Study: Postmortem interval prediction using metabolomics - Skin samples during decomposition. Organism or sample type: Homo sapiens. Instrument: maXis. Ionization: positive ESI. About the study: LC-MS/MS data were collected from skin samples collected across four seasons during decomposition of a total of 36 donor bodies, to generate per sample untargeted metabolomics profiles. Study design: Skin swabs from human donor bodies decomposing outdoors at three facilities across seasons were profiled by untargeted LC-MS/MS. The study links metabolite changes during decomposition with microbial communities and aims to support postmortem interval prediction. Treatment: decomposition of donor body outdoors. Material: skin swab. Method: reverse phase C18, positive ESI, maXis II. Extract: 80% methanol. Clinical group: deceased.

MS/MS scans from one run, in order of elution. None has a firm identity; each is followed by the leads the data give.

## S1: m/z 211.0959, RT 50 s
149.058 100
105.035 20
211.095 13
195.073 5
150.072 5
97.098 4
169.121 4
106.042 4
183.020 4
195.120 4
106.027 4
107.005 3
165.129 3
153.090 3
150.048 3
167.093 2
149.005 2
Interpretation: The ion is C11H15O4+. A better scan would help confirm this. Much of the strong signal is not assigned to this ion.

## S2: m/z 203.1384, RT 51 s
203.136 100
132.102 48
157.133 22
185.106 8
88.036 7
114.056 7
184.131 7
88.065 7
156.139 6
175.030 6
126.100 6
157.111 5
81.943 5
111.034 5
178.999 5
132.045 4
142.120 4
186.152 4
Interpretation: Neutral losses: CH2O2 to 157.133. Candidate ion formulas, none certain: C9H19N2O3+, score 0.79. If right, neutral C9H18N2O3, [M+H]+. Assuming C9H19N2O3+: fragment formulas: 157.133 C8H17N2O+, 132.102 C6H14NO2+, 114.056 C5H8NO2+. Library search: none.

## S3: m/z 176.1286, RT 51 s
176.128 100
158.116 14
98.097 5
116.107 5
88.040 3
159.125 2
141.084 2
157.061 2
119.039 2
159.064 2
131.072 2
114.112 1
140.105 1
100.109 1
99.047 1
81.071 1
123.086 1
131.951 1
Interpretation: Likely formula C8H17NO3 ([M+H]+, ion C8H18NO3+).

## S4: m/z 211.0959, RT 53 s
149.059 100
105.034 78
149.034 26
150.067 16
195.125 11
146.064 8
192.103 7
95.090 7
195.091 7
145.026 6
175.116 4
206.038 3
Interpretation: Likely 2-(2-Hydroxyethoxy)ethyl benzoate, O=C(OCCOCCO)c1ccccc1 (C11H14O4, [M+H]+). Likely class: Benzene and substituted derivatives. A better scan would help confirm this. Confidence 0.77.
Ranked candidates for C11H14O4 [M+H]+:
  0.77 2-(2-Hydroxyethoxy)ethyl benzoate, O=C(OCCOCCO)c1ccccc1
  0.23 not listed
Annotated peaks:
  105.034 C7H5O+ benzoyl
  149.059 C9H9O2+ (*CCOC(=O)c1ccccc1)

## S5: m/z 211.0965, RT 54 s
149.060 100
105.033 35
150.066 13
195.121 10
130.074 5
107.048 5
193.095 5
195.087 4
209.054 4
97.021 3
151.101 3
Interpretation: Likely 2-(2-Hydroxyethoxy)ethyl benzoate, O=C(OCCOCCO)c1ccccc1 (C11H14O4, [M+H]+). A better scan would help confirm this. Confidence 0.74.
Ranked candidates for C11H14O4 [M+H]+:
  0.74 2-(2-Hydroxyethoxy)ethyl benzoate, O=C(OCCOCCO)c1ccccc1
  0.26 not listed
Annotated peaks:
  105.033 C7H5O+ benzoyl
  107.048 C7H7O+ (*C(=O)c1ccccc1)
  149.060 C9H9O2+ (*CCOC(=O)c1ccccc1)

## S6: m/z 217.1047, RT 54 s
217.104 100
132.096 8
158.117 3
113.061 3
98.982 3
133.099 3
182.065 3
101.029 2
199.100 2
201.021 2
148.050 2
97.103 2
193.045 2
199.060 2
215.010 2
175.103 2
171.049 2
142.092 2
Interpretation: Fragments with one fitting formula: 113.061 C6H9O2+. No confident formula. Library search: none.

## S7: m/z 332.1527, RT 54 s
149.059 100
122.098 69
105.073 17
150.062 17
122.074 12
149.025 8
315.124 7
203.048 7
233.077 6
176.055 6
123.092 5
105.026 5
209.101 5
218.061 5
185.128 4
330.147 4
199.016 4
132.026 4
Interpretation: Fragments with one fitting formula: 123.092 C7H11N2+, 122.098 C8H12N+. Candidate ion formulas, none certain: C16H22N5OS+, score 0.19. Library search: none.

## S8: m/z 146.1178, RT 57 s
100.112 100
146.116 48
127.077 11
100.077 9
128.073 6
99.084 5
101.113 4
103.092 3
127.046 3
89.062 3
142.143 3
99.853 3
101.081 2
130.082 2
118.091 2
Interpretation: The ion is C7H16NO2+. A better scan would help confirm this. Confidence 0.97.
Annotated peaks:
  100.077 C5H10NO+ (C2H6O lost)
  100.112 C6H14N+ (CH2O2 lost)
  146.116 C7H16NO2+ (precursor)

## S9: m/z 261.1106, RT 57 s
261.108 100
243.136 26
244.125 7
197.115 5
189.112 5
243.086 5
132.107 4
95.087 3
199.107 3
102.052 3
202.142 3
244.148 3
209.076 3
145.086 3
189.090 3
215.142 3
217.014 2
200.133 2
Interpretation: Fragments with one fitting formula: 95.087 C7H11+. No confident formula. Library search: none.

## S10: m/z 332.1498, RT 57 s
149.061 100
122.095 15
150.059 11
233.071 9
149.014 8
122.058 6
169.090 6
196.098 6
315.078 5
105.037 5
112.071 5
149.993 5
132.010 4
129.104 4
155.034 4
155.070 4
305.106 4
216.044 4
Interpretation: Likely formula C18H18O5 ([M+NH4]+, ion C18H22NO5+). A better scan would help confirm this. Confidence 0.71.
Ranked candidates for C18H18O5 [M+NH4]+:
  0.32 Diethylene glycol dibenzoate, O=C(OCCOCCOC(=O)c1ccccc1)c1ccccc1
  0.68 not listed
Annotated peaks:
  149.061 C9H9O2+ (C9H13NO3 lost)
  155.034 C7H7O4+ (C11H15NO lost)
  155.070 C8H11O3+ (C10H11NO2 lost)
  196.098 C10H14NO3+ (C8H8O2 lost)

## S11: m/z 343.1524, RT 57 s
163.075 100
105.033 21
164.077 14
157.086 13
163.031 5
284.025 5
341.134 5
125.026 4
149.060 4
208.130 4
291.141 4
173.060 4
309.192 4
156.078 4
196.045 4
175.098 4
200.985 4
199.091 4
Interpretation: [M+H]+ of C20H22O5; best candidate, uncertain: Di(propylene glycol) dibenzoate, CC(COCC(C)OC(=O)c1ccccc1)OC(=O)c1ccccc1. Confidence 0.54.
Ranked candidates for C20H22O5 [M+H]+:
  0.54 Di(propylene glycol) dibenzoate, CC(COCC(C)OC(=O)c1ccccc1)OC(=O)c1ccccc1
  0.09 2-(2-benzoyloxypropoxy)propyl benzoate, CC(COC(=O)c1ccccc1)OCC(C)OC(=O)c1ccccc1
  0.06 3-(3-benzoyloxypropoxy)propyl benzoate, O=C(OCCCOCCCOC(=O)c1ccccc1)c1ccccc1
  0.31 not listed
Annotated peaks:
  105.033 C7H5O+
  149.060 C9H9O2+ (C11H14O3 lost)
  157.086 C8H13O3+ (C12H10O2 lost)
  163.075 C10H11O2+ (C10H12O3 lost)

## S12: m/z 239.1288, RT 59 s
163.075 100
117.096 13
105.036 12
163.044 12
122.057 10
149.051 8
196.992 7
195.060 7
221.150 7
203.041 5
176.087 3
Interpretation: Likely formula C13H18O4 ([M+H]+, ion C13H19O4+). Likely class: Benzene and substituted derivatives. A better scan would help confirm this. Confidence 0.84.
Ranked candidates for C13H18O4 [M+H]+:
  0.29 1-(2-hydroxypropoxy)propan-2-yl benzoate, CC(O)COCC(C)OC(=O)c1ccccc1
  0.06 1-(1-hydroxypropan-2-yloxy)propan-2-yl benzoate, CC(CO)OCC(C)OC(=O)c1ccccc1
  0.65 not listed
Annotated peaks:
  163.075 C10H11O2+ (C3H8O2 lost)

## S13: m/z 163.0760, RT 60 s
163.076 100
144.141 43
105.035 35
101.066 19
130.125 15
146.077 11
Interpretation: Best ion formula, uncertain: C10H11O2+. A better scan would help confirm this.

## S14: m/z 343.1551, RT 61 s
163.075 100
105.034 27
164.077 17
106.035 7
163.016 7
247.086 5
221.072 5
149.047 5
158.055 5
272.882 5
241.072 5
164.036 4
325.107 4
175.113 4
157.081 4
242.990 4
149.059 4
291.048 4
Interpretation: [M+H]+ of C20H22O5; best candidate, uncertain: Di(propylene glycol) dibenzoate, CC(COCC(C)OC(=O)c1ccccc1)OC(=O)c1ccccc1. A better scan would help confirm this. Confidence 0.59.
Ranked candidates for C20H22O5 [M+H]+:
  0.59 Di(propylene glycol) dibenzoate, CC(COCC(C)OC(=O)c1ccccc1)OC(=O)c1ccccc1
  0.07 2-(2-benzoyloxypropoxy)propyl benzoate, CC(COC(=O)c1ccccc1)OCC(C)OC(=O)c1ccccc1
  0.04 3-(3-benzoyloxypropoxy)propyl benzoate, O=C(OCCCOCCCOC(=O)c1ccccc1)c1ccccc1
  0.30 not listed
Annotated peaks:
  105.034 C7H5O+
  163.075 C10H11O2+ (C10H12O3 lost)
  175.113 C12H15O+ (C8H8O4 lost)

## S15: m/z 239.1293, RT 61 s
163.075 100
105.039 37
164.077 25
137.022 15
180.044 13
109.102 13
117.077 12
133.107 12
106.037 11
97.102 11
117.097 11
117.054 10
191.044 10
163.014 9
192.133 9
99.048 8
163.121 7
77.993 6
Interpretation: Likely formula C13H18O4 ([M+H]+, ion C13H19O4+). Likely class: Benzene and substituted derivatives. A better scan would help confirm this. Confidence 0.92.
Ranked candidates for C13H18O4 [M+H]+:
  0.30 1-(2-hydroxypropoxy)propan-2-yl benzoate, CC(O)COCC(C)OC(=O)c1ccccc1
  0.11 3-(3-hydroxypropoxy)propyl benzoate, O=C(OCCCOCCCO)c1ccccc1
  0.05 2-(2-hydroxypropoxy)propyl benzoate, CC(O)COC(C)COC(=O)c1ccccc1
  0.05 1-(1-hydroxypropan-2-yloxy)propan-2-yl benzoate, CC(CO)OCC(C)OC(=O)c1ccccc1
  0.03 2-(1-hydroxypropan-2-yloxy)propyl benzoate, CC(CO)OC(C)COC(=O)c1ccccc1
  0.46 not listed
Annotated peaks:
  97.102 C7H13+ (C6H6O4 lost)
  109.102 C8H13+ (C5H6O4 lost)
  117.054 C5H9O3+ (C8H10O lost)
  137.022 C7H5O3+ (C6H14O lost)
  163.075 C10H11O2+ (C3H8O2 lost)

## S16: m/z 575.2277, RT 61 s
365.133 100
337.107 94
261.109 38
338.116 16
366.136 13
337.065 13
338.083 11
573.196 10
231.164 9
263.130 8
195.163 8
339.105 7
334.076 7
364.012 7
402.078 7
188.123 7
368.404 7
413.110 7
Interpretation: Likely formula C31H36O9 ([M+Na]+, ion C31H36NaO9+). A better scan would help confirm this. Confidence 0.73.
Annotated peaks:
  261.109 C13H18NaO4+
  263.130 C15H19O4+
  365.133 C20H22NaO5+

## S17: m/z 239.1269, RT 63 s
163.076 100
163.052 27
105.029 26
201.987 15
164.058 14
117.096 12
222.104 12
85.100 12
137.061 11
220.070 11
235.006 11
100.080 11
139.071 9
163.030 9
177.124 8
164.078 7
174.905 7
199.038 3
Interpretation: The ion is C13H19O4+. A better scan would help confirm this.

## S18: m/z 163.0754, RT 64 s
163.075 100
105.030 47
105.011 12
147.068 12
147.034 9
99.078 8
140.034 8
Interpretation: Best ion formula, uncertain: C10H11O2+. A better scan would help confirm this.

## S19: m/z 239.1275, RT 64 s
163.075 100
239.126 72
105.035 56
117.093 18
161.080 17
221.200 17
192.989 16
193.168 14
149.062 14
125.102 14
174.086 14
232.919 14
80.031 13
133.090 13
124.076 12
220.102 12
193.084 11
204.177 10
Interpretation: Likely formula C13H18O4 ([M+H]+, ion C13H19O4+). A better scan would help confirm this. Confidence 0.93.
Ranked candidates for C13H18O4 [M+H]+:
  0.30 1-(2-hydroxypropoxy)propan-2-yl benzoate, CC(O)COCC(C)OC(=O)c1ccccc1
  0.11 3-(3-hydroxypropoxy)propyl benzoate, O=C(OCCCOCCCO)c1ccccc1
  0.05 2-(2-hydroxypropoxy)propyl benzoate, CC(O)COC(C)COC(=O)c1ccccc1
  0.05 1-(1-hydroxypropan-2-yloxy)propan-2-yl benzoate, CC(CO)OCC(C)OC(=O)c1ccccc1
  0.03 2-(1-hydroxypropan-2-yloxy)propyl benzoate, CC(CO)OC(C)COC(=O)c1ccccc1
  0.46 not listed
Annotated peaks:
  105.035 C7H5O+ (C6H14O3 lost)
  117.093 C6H13O2+ (C7H6O2 lost)
  161.080 C7H13O4+ (C6H6 lost)
  163.075 C10H11O2+ (C3H8O2 lost)
  193.084 C11H13O3+ (C2H6O lost)
  239.126 C13H19O4+ (precursor)

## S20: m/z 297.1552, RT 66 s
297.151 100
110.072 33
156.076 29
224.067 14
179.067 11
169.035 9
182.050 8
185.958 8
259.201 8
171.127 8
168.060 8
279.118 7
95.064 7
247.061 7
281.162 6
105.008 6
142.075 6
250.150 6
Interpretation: Candidate ion formulas, none certain: C13H21N4O4+, score 0.38. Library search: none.

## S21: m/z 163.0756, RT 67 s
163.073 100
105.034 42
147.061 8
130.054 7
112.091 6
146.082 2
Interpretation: Candidate ion formulas, none certain: C10H11O2+, score 0.52. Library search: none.

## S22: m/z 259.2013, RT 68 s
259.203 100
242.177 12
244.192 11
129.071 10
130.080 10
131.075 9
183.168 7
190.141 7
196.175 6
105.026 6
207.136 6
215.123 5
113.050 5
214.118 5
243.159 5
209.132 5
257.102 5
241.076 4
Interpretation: Neutral losses: NH3 to 242.177. Candidate ion formulas, none certain: C13H27N2O3+, score 0.51. If right, neutral C13H26N2O3, [M+H]+. Assuming C13H27N2O3+: assigned ions: 242.177 C13H24NO3+, 129.071 C10H9+. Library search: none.

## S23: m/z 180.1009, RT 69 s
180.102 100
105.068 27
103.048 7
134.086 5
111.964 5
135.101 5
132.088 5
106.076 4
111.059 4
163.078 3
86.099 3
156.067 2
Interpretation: The ion is C10H14NO2+. A better scan would help confirm this.

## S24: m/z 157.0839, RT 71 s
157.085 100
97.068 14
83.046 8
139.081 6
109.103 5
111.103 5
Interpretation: Best ion formula, uncertain: C8H13O3+. A better scan would help confirm this.

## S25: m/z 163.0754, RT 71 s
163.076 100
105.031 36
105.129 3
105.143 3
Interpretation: Best ion formula, uncertain: C10H11O2+. A better scan would help confirm this.
